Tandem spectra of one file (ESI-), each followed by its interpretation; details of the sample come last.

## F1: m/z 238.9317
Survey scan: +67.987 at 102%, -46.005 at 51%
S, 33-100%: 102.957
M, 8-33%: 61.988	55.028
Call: Likely inorganic or metal-containing ion. This scan alone may not settle the call. (p = 0.78). tR 7.4 min. Energy setting: 35.

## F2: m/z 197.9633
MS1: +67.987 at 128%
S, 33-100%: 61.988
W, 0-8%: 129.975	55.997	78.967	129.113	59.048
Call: Tentative formulas, best first: C4H5ClNO4S-, score 0.35. tR 7.4 min. Energy setting: 35.

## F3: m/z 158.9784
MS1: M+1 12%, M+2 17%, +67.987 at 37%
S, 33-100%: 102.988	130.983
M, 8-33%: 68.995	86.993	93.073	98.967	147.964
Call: Likely magnesium adduct ion: MgC3H3O6-. (p = 0.86). tR 7.4 min. Energy setting: 35.

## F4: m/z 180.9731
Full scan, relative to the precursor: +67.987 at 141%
S, 33-100%: 112.985 [C2F3O2-]	136.983 [C2HF3NaO2-]	92.993
M, 8-33%: 92.919	131.176	115.839
Call: Likely Trifluoroacetic acid, O=C(O)C(F)(F)F (C2HF3O2, [M-H+HCOONa]-). This ion alone may not settle the call. (p = 0.72). tR 7.4 min. Energy setting: 35.

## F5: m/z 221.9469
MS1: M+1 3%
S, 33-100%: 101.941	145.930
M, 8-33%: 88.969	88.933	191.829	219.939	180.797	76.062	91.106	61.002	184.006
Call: Likely metal adduct ion. (p = 0.60). tR 7.4 min. Energy setting: 35.

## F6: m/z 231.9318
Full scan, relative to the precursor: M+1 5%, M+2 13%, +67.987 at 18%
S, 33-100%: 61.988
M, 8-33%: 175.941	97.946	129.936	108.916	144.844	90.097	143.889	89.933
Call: Likely inorganic or metal-containing ion. (p = 0.80). tR 7.4 min. Energy setting: 35.

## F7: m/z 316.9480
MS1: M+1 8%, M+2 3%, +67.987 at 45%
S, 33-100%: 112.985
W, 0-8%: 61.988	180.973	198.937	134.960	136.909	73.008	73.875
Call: Likely inorganic or metal-containing ion. (p = 0.80). tR 7.4 min. Energy setting: 35.

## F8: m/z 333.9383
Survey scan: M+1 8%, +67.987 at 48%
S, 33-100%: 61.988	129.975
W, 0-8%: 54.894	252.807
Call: Likely salt cluster ion: C4NO7F6Na2-. This scan alone may not settle the call. (p = 0.94). tR 7.4 min. Energy setting: 35.

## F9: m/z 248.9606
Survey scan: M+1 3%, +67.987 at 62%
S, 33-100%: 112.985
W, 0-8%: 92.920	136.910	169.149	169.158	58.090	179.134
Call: Likely inorganic or metal-containing ion. This scan alone may not settle the call. (p = 0.78). tR 7.4 min. Energy setting: 35.

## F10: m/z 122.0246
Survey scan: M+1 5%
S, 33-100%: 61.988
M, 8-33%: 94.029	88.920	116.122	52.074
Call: Ion formula probably C6H4NO2-. This scan alone may not settle the call. Some main peaks are unassigned, so the spectrum may be mixed. tR 7.4 min. Energy setting: 35.

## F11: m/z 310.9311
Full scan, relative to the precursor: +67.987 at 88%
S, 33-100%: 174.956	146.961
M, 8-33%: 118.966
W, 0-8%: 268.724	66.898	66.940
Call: Likely inorganic or metal-containing ion. (p = 0.80). tR 7.4 min. Energy setting: 35.

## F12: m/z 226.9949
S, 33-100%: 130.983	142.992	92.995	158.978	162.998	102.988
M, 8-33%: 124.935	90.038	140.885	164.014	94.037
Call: Ion formula probably C5H2F7O2-. This spectrum alone may not be enough to confirm it. Some main peaks are unassigned, so the spectrum may be mixed. The spectrum may be mixed. tR 7.4 min. Energy setting: 35.

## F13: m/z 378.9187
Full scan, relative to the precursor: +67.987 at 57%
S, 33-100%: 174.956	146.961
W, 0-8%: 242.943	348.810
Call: Likely inorganic or metal-containing ion. (p = 0.80). tR 7.4 min. Energy setting: 35.

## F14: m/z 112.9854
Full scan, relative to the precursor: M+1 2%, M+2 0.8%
S, 33-100%: 68.995 [CF3-]
W, 0-8%: 84.990	112.985 [C2F3O2- (precursor)]	50.044
Call: Tentatively Trifluoroacetic acid, O=C(O)C(F)(F)F (C2HF3O2, [M-H]-). Likely class: Carboxylic acids and derivatives. (p = 0.60). tR 7.4 min. Energy setting: 35.
Candidates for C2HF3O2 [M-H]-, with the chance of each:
  Trifluoroacetic acid, O=C(O)C(F)(F)F 60%
  none of these 40%

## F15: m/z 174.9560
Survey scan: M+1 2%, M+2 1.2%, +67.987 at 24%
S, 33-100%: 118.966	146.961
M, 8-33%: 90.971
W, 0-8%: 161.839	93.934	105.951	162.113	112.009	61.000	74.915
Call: Likely calcium adduct ion: CaC3H3O6-. (p = 0.89). tR 7.4 min. Energy setting: 35.

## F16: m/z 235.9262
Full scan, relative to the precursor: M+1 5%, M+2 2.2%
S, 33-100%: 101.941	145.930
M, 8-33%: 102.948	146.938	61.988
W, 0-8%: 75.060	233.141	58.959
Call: Likely inorganic or metal-containing ion. (p = 0.80). tR 7.4 min. Energy setting: 35.

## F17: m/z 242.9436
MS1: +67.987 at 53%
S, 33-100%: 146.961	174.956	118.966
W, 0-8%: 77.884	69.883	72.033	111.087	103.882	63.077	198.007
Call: Likely inorganic or metal-containing ion. This scan alone may not settle the call. (p = 0.78). tR 7.4 min. Energy setting: 35.

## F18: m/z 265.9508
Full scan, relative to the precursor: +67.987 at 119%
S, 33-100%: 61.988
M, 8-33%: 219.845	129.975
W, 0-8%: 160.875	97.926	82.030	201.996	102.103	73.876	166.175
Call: Likely salt cluster ion: C3H3NO9Na3-. (p = 0.97). tR 7.4 min. Energy setting: 35.

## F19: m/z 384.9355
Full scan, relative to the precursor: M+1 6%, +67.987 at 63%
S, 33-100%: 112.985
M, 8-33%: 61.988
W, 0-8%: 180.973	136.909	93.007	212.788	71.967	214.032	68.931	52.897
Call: Likely salt cluster ion: C6O6F9Na2-. (p = 0.94). tR 7.5 min. Energy setting: 35.

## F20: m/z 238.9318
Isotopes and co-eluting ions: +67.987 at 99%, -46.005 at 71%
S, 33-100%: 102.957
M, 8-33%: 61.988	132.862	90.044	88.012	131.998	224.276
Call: Likely inorganic or metal-containing ion. This scan alone may not settle the call. (p = 0.78). tR 7.5 min. Energy setting: 35.

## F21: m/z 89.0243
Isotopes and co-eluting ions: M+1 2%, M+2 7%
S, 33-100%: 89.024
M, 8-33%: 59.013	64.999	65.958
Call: Ion formula probably C3H5O3-. tR 7.5 min. Energy setting: 35.

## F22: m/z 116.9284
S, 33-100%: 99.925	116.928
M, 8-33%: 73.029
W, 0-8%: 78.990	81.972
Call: Likely inorganic or metal-containing ion. (p = 0.65). tR 7.5 min. Energy setting: 35.

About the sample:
Organism: Vibrio cholerae
MS platform: Thermo Fusion Orbitrap
Method: rp neg
Material: bacterial cells
Strain: N16961 background
Sample: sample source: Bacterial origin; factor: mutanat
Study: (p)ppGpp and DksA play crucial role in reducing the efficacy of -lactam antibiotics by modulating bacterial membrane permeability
